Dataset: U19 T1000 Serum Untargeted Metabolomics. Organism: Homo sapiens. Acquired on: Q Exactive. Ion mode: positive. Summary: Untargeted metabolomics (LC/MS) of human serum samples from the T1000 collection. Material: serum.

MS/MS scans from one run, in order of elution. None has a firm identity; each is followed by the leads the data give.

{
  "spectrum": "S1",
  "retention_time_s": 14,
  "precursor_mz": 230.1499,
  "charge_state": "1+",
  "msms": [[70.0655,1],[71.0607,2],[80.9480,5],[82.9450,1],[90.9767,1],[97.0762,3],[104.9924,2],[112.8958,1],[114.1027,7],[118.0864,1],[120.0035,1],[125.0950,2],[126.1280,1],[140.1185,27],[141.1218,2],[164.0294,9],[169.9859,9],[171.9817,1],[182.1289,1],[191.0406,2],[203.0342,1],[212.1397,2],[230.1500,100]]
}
Low-mass fragments fit 140.1185 C7H14N3+, 114.1027 C5H12N3+, 97.0762 C5H9N2+, 71.0607 C3H7N2+. No formula scored well. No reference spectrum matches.

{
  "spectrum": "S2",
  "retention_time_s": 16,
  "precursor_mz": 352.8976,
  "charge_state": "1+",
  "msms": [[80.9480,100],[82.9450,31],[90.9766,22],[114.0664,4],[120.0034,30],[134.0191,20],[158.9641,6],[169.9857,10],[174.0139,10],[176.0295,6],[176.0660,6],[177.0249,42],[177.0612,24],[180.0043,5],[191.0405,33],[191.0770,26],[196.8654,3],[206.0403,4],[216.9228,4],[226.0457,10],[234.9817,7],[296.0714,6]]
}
Reads as inorganic or metal-containing ion. This scan alone may not settle the call. (p = 0.78)

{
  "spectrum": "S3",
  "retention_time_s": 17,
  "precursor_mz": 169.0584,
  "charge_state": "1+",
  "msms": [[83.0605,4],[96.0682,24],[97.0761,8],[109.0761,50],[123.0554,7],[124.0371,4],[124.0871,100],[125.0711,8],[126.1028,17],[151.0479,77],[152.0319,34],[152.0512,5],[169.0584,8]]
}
The ion is C5H10N2NaO3+. Much of the strong signal is not assigned to this ion.

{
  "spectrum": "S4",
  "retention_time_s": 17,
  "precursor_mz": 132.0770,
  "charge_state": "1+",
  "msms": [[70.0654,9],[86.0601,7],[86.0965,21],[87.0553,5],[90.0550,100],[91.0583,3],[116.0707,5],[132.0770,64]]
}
Likely Creatine, CN(CC(=O)O)C(=N)N (C4H9N3O2, [M+H]+). (p = 0.89).
Peaks:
132.0770: C4H10N3O2+ (precursor)
90.0550: C3H8NO2+
87.0553: C3H7N2O+
Chance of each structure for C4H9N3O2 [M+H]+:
0.89 Creatine, CN(CC(=O)O)C(=N)N
0.11 none of these

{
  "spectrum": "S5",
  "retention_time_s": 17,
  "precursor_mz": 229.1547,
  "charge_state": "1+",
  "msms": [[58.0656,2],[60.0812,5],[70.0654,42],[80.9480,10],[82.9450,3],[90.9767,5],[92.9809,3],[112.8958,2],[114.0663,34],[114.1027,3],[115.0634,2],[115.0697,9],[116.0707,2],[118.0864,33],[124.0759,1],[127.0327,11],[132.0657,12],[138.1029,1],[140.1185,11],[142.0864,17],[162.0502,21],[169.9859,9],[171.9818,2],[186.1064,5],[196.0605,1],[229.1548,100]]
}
Best ion formula, uncertain: C11H21N2O3+. This scan alone may not settle the call.

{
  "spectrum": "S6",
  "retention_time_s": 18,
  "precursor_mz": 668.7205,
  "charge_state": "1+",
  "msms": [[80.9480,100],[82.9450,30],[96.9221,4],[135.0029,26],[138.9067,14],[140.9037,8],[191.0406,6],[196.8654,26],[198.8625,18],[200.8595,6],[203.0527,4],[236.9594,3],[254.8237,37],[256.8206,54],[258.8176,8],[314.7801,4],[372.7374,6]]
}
Reads as inorganic or metal-containing ion. (p = 0.65)

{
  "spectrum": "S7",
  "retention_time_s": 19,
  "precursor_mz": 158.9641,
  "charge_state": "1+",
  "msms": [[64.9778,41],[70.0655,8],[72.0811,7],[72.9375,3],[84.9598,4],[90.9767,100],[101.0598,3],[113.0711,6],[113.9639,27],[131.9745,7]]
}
Reads as inorganic or metal-containing ion. This scan alone may not settle the call. (p = 0.78)

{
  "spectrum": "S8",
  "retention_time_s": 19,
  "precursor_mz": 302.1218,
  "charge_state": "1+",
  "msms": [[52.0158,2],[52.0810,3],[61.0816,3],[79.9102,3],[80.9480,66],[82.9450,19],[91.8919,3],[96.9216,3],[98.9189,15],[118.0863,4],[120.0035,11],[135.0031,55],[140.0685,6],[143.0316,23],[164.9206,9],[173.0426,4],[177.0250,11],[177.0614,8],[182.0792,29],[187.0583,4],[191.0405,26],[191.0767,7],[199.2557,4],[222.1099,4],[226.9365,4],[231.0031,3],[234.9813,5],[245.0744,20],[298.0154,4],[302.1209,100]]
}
The ion is C11H21NNaO7+.

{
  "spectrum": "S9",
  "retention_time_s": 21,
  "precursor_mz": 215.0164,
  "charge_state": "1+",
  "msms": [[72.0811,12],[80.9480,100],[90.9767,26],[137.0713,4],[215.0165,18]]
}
Reads as inorganic or metal-containing ion. (p = 0.80)

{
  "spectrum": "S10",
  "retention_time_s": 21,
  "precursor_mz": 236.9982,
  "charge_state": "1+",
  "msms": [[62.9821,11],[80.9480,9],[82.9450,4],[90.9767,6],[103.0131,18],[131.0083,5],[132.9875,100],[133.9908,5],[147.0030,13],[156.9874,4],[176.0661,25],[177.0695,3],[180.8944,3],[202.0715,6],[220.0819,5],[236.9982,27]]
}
Tentative formulas, best first: C7H10O5PS+, score 0.12. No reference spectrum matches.

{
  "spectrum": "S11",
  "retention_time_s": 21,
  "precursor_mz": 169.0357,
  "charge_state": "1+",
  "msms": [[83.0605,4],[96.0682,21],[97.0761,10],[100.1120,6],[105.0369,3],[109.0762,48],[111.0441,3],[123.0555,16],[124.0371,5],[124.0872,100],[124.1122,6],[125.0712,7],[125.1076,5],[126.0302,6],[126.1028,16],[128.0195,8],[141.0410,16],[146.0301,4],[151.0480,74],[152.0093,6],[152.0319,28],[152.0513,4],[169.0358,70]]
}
The ion is C5H5N4O3+. Much of the strong signal is not assigned to this ion.

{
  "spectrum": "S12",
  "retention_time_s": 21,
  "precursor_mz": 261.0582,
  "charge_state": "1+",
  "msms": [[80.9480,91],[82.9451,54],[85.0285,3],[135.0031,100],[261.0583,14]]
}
Best ion formula, uncertain: C8H14NaO8+. Much of the strong signal is not assigned to this ion.

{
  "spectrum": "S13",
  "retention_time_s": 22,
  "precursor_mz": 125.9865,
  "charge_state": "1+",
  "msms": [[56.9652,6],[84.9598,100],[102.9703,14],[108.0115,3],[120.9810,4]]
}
Probably not a sample metabolite as such: calcium adduct ion, CaC3H4NO2+. (p = 0.65)

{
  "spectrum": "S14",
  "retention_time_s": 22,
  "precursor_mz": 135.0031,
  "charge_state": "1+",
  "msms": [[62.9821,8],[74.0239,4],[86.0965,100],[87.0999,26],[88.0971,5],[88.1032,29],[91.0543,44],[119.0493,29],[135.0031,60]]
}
No formula scored well. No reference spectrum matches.

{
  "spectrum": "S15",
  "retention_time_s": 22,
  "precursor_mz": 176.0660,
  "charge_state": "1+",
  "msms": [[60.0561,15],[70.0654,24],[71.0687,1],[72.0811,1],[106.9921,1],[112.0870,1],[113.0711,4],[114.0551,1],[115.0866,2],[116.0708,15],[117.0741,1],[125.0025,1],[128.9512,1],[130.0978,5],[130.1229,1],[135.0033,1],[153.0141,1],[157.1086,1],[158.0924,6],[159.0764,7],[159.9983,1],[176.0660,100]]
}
Best ion formula, uncertain: C5H10N3O4+. May be an in-source fragment. (p = 0.64).
Peaks:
176.0660: C5H10N3O4+ (precursor)
72.0811: C4H10N+
70.0654: C4H8N+

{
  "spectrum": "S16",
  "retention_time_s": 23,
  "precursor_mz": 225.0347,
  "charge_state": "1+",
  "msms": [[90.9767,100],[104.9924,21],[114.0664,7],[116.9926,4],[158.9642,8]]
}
Tentative formulas, best first: C7H14O4PS+, score 0.31. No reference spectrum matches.
